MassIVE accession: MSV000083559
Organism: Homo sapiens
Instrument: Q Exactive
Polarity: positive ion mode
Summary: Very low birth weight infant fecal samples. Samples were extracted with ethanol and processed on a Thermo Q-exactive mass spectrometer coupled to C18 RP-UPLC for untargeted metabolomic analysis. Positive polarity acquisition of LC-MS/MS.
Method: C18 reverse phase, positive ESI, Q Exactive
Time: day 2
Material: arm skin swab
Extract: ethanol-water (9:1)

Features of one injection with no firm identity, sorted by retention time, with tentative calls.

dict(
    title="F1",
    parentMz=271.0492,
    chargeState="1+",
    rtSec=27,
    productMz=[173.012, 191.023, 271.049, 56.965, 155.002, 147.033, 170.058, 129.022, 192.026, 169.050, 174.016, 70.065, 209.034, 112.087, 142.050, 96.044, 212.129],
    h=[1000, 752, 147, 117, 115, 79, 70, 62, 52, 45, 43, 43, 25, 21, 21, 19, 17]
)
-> Reads as metal adduct ion. Estimated probability 0.67.

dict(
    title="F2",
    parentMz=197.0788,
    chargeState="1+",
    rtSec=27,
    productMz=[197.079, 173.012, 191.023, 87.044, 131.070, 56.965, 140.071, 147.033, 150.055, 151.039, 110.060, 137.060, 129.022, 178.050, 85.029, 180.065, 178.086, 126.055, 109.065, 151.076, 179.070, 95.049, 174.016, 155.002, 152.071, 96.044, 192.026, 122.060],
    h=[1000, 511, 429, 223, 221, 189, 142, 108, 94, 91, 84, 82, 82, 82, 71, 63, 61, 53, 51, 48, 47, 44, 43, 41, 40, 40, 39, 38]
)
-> Ion formula probably C8H14NaO4+. A better scan would help confirm this.

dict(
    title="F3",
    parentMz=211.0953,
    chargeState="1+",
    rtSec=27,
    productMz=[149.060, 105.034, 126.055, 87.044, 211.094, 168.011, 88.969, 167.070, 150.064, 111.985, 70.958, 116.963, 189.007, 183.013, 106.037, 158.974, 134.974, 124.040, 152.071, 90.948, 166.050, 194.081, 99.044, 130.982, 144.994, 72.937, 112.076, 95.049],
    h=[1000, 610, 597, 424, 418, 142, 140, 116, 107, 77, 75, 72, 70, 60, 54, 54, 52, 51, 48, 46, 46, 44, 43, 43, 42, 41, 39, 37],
    label=["C9H9O2+ (loss of C2H6O2)", "C7H5O+ (loss of C4H10O3)", "", "C4H7O2+ (loss of C7H8O2)", "", "", "", "C9H11O3+ (loss of C2H4O)", "", "", "", "", "", "", "", "", "", "", "", "", "", "", "C5H7O2+ (loss of C6H8O2)", "", "", "", "", ""]
)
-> Likely formula C11H14O4 ([M+H]+, ion C11H15O4+). Estimated probability 0.89.
Chance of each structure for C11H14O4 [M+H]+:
  2-(2-Hydroxyethoxy)ethyl benzoate, O=C(OCCOCCO)c1ccccc1: 0.48
  none of these: 0.52

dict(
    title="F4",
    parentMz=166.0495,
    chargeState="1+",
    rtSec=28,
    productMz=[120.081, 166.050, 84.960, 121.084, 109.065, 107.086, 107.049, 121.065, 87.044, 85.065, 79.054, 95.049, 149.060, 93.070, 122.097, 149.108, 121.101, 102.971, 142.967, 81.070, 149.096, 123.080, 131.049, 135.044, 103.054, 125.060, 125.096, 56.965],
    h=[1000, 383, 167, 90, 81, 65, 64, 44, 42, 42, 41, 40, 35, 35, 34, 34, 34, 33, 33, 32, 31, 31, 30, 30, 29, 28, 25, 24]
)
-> Ion formula probably C8H8NO3+. A better scan would help confirm this. Much of the strong signal is not assigned to this ion.

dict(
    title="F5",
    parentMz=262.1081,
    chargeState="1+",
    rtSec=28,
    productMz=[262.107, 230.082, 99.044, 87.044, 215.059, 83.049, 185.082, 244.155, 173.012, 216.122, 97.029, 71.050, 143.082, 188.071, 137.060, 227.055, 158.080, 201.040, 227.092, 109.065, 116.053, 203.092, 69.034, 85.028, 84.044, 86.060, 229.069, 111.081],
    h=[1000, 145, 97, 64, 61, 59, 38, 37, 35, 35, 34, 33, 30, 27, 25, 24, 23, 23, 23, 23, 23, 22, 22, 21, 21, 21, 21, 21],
    label=["precursor", "C13H12NO3+ (loss of CH4O)", "C5H7O2+ (loss of C9H9NO2)", "C4H7O2+ (loss of C10H9NO2)", "C12H9NO3+•", "C5H7O+ (loss of C9H9NO3)", "C9H13O4+ (loss of C5H3N)", "", "", "", "C5H5O2+ (loss of C9H11NO2)", "C4H7O+ (loss of C10H9NO3)", "", "C11H10NO2+ (loss of C3H6O2)", "C8H9O2+ (loss of C6H7NO2)", "", "C7H12NO3+ (loss of C7H4O)", "", "", "C7H9O+ (loss of C7H7NO3)", "", "", "C4H5O+ (loss of C10H11NO3)", "C4H5O2+ (loss of C10H11NO2)", "C4H6NO+ (loss of C10H10O3)", "C4H8NO+ (loss of C10H8O3)", "", "C7H11O+ (loss of C7H5NO3)"]
)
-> Ion formula probably C14H16NO4+. Estimated probability 0.57.

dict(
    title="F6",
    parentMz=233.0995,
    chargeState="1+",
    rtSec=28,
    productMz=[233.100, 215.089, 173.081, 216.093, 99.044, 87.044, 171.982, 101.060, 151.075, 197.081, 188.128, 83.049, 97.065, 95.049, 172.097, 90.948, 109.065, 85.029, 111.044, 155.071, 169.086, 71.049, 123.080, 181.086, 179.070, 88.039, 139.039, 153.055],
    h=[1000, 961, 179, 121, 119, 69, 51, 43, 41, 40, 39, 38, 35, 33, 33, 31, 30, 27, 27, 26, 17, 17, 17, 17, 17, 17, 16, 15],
    label=["precursor", "C8H16NaO5+ (loss of H2O)", "C8H13O4+ (loss of H5NaO2)", "", "C5H7O2+ (loss of C3H11NaO4)", "C4H7O2+ (loss of C4H11NaO4)", "", "C5H9O2+ (loss of C3H9NaO4)", "", "", "", "", "", "", "", "", "", "", "", "", "", "", "", "", "", "", "", ""]
)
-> Ion formula probably C8H18NaO6+. Estimated probability 0.56.

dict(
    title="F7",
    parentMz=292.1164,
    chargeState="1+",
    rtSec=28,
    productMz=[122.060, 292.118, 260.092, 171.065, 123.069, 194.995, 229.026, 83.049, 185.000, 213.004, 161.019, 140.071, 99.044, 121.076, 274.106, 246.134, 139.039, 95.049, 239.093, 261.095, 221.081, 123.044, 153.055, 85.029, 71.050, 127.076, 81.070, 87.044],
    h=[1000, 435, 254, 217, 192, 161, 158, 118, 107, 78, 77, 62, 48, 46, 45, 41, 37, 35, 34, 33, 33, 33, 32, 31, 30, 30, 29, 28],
    label=["C7H8NO+ (loss of C8H10O4)", "precursor", "C14H14NO4+ (loss of CH4O)", "C8H11O4+ (loss of C7H7NO)", "", "", "", "C5H7O+", "", "", "", "C7H10NO2+ (loss of C8H8O3)", "C5H7O2+ (loss of C10H11NO3)", "", "", "", "", "", "", "", "", "", "", "", "", "", "", ""]
)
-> Ion formula probably C15H18NO5+. Estimated probability 0.77.

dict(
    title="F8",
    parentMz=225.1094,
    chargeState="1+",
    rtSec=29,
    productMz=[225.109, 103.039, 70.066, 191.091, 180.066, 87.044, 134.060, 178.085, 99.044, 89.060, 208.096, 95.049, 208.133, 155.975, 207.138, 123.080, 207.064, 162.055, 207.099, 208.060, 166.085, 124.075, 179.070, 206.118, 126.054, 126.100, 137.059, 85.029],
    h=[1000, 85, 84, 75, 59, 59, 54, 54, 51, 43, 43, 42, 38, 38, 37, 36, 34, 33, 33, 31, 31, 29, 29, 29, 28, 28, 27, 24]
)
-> Precursor loses H2O to 207.099. Fragments with one fitting formula: 103.039 C4H7O3+, 99.044 C5H7O2+, 89.060 C4H9O2+, 87.044 C4H7O2+, 85.029 C4H5O2+. No formula scored well. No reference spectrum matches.

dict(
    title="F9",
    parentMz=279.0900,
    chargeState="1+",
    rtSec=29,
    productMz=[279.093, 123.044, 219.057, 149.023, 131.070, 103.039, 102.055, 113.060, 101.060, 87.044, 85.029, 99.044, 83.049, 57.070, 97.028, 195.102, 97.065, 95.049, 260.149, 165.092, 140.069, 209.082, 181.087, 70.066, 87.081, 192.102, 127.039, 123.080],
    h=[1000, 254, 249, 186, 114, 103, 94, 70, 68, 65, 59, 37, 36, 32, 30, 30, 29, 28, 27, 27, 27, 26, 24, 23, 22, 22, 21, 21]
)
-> Fragments with one fitting formula: 113.060 C6H9O2+, 103.039 C4H7O3+, 101.060 C5H9O2+, 87.081 C5H11O+, 87.044 C4H7O2+, 85.029 C4H5O2+, 70.066 C4H8N+, 57.070 C4H9+. No formula scored well. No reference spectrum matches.

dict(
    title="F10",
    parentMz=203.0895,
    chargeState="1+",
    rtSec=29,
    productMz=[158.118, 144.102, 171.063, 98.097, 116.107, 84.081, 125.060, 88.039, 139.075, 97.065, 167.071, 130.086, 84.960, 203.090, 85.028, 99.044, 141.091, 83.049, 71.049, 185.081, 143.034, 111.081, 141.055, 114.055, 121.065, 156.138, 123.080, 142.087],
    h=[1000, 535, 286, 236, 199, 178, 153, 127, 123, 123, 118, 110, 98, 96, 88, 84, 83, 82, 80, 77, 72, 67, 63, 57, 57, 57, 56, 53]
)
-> Precursor loses CH4O to 171.063. Fragments with one fitting formula: 98.097 C6H12N+, 85.028 C4H5O2+, 84.081 C5H10N+. No formula scored well. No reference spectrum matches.

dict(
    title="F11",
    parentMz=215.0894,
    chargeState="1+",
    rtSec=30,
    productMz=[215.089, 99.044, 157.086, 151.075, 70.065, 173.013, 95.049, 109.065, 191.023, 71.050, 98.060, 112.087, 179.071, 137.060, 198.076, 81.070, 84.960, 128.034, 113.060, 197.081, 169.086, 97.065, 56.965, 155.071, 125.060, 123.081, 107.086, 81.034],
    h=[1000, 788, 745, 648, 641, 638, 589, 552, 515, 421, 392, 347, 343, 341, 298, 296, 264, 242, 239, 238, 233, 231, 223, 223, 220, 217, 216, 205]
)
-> Fragments with one fitting formula: 98.060 C5H8NO+, 71.050 C4H7O+, 70.065 C4H8N+. No formula scored well. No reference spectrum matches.

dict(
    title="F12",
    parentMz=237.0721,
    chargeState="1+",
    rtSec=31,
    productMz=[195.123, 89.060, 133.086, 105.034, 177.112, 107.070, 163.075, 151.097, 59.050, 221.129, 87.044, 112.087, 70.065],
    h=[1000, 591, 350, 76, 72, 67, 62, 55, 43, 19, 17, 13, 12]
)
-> Fragments with one fitting formula: 107.070 C4H11O3+, 89.060 C4H9O2+. No formula scored well. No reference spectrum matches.

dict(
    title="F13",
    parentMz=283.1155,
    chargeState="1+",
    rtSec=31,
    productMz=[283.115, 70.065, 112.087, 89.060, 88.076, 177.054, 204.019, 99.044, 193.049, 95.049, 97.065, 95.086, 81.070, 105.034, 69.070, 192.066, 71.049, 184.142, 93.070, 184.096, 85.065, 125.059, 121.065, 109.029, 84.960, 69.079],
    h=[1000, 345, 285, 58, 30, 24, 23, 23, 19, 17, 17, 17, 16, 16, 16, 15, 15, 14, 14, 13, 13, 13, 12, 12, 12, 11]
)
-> Fragments with one fitting formula: 112.087 C5H10N3+, 89.060 C4H9O2+, 88.076 C4H10NO+, 70.065 C4H8N+. No formula scored well. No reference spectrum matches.

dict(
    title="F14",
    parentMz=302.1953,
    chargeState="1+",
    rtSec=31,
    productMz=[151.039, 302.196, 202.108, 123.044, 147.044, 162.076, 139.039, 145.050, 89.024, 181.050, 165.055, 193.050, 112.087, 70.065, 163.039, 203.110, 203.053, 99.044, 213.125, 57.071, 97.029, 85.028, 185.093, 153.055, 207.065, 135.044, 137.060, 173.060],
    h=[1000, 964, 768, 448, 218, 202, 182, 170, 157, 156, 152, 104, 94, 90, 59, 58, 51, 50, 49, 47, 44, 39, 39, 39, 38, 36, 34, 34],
    label=["C8H7O3+ (loss of C7H21NO2)", "precursor", "C9H16NO4+ (loss of C6H12O)", "C7H7O2+ (loss of C8H21NO3)", "C9H7O2+ (loss of C6H21NO3)", "C6H12NO4+ (loss of C9H16O)", "C7H7O3+ (loss of C8H21NO2)", "C6H9O4+ (loss of C9H19NO)", "C3H5O3+", "", "C9H9O3+ (loss of C6H19NO2)", "", "", "C4H8N+", "C9H7O3+ (loss of C6H21NO2)", "", "", "C5H7O2+", "", "C4H9+", "C5H5O2+", "", "", "", "", "", "", ""]
)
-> Ion formula probably C15H28NO5+. Estimated probability 0.56.
Chance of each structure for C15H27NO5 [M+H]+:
  CC1(C)CC(O)CC(C)(C)N1CCOC(=O)CCC(=O)O: 0.22
  CC1(C)CC(O)CC(C)(C)N1CCOC(=O)CCOC=O: 0.08
  none of these: 0.70

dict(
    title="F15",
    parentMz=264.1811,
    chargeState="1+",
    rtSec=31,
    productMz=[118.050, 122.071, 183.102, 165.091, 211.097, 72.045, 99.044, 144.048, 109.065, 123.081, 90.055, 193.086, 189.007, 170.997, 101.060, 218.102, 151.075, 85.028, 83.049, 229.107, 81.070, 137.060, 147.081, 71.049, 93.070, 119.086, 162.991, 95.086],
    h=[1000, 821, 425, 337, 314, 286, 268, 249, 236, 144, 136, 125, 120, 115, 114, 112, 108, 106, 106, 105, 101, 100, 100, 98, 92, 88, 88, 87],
    label=["C4H8NO3+ (loss of C8H18O2)", "", "C10H15O3+ (loss of C2H11NO2)", "C10H13O2+ (loss of C2H13NO3)", "", "C3H6NO+ (loss of C9H20O4)", "C5H7O2+ (loss of C7H19NO3)", "", "C7H9O+ (loss of C5H17NO4)", "", "C3H8NO2+ (loss of C9H18O3)", "", "", "", "C5H9O2+ (loss of C7H17NO3)", "", "C9H11O2+ (loss of C3H15NO3)", "C4H5O2+ (loss of C8H21NO3)", "C5H7O+ (loss of C7H19NO4)", "", "C6H9+ (loss of C6H17NO5)", "C8H9O2+ (loss of C4H17NO3)", "C10H11O+ (loss of C2H15NO4)", "C4H7O+ (loss of C8H19NO4)", "C7H9+ (loss of C5H17NO5)", "C9H11+ (loss of C3H15NO5)", "", "C7H11+ (loss of C5H15NO5)"]
)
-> Ion formula probably C12H26NO5+. This ion alone may not settle the call. Estimated probability 0.84.

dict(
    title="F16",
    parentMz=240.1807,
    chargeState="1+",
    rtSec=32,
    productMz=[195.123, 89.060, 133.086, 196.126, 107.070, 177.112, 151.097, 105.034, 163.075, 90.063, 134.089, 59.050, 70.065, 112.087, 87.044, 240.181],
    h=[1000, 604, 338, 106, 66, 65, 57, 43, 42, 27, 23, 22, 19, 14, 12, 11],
    label=["C8H19O5+ (loss of C2H7N)", "C4H9O2+ (loss of C6H17NO3)", "", "", "C4H11O3+ from *OCCOCCO", "C8H17O4+ (loss of C2H9NO)", "C6H15O4+ from *OCCOCCOCCO", "", "", "", "", "", "", "", "", "precursor"]
)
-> Likely 3,6,9,12-Tetraoxatetradecan-1-ol, CCOCCOCCOCCOCCO (C10H22O5, [M+NH4]+). Class: Organooxygen compounds. Estimated probability 0.73.
Chance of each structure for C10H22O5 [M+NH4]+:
  3,6,9,12-Tetraoxatetradecan-1-ol, CCOCCOCCOCCOCCO: 0.73
  none of these: 0.27

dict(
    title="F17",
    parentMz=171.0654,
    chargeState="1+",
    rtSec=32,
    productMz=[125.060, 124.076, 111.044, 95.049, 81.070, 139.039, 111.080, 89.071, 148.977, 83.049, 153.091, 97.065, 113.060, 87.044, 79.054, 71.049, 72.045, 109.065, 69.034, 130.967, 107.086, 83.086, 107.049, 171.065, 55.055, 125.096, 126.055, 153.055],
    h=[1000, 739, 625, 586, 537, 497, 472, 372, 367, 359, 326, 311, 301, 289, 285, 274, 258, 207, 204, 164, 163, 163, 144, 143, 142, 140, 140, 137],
    label=["C7H9O2+ (loss of CH2O2)", "", "C6H7O2+ (loss of C2H4O2)", "C6H7O+ (loss of C2H4O3)", "C6H9+ (loss of C2H2O4)", "C7H7O3+ (loss of CH4O)", "", "", "", "C5H7O+ (loss of C3H4O3)", "", "C6H9O+ (loss of C2H2O3)", "C6H9O2+ (loss of C2H2O2)", "C4H7O2+ (loss of C4H4O2)", "C6H7+ (loss of C2H4O4)", "C4H7O+ (loss of C4H4O3)", "", "C7H9O+ (loss of CH2O3)", "C4H5O+ (loss of C4H6O3)", "", "", "C6H11+ (loss of C2O4)", "C7H7O+ (loss of CH2O2 + H2O)", "precursor", "C4H7+ (loss of C4H4O4)", "", "", "C8H9O3+ (loss of H2O)"]
)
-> Likely formula C8H10O4 ([M+H]+, ion C8H11O4+). Estimated probability 0.81.

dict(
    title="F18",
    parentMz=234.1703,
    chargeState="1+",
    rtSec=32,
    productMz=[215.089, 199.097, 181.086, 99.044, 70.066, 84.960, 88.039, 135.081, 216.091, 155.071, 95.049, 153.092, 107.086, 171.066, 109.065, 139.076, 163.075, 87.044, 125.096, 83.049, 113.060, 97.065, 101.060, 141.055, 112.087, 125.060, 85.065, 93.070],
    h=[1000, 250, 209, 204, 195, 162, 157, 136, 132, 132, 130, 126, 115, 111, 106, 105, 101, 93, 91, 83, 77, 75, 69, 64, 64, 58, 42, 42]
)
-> Likely formula C11H20O4 ([M+NH4]+, ion C11H24NO4+).

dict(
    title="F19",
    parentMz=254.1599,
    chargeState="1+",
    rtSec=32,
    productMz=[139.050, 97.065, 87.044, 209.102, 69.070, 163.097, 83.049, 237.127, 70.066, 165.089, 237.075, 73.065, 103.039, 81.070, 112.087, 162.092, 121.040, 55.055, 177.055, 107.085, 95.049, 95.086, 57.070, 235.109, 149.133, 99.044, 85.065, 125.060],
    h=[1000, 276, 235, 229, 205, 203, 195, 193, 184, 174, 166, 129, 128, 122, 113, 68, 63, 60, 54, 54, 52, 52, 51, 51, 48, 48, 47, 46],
    label=["", "C6H9O+ (loss of C4H15NO5)", "C4H7O2+ (loss of C6H17NO4)", "C8H17O6+ (loss of C2H7N)", "C5H9+ (loss of C5H15NO6)", "C7H15O4+ (loss of C3H9NO2)", "C5H7O+ (loss of C5H17NO5)", "", "", "", "", "C4H9O+ (loss of C6H15NO5)", "C4H7O3+ (loss of C6H17NO3)", "C6H9+ (loss of C4H15NO6)", "", "", "", "C4H7+ (loss of C6H17NO6)", "", "C8H11+ (loss of C2H13NO6)", "C6H7O+ (loss of C4H17NO5)", "C7H11+ (loss of C3H13NO6)", "C4H9+ (loss of C6H15NO6)", "", "", "C5H7O2+ (loss of C5H17NO4)", "C5H9O+ (loss of C5H15NO5)", "C7H9O2+ (loss of C3H15NO4)"]
)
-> Likely formula C10H20O6 ([M+NH4]+, ion C10H24NO6+). A better scan would help confirm this. Estimated probability 0.79.
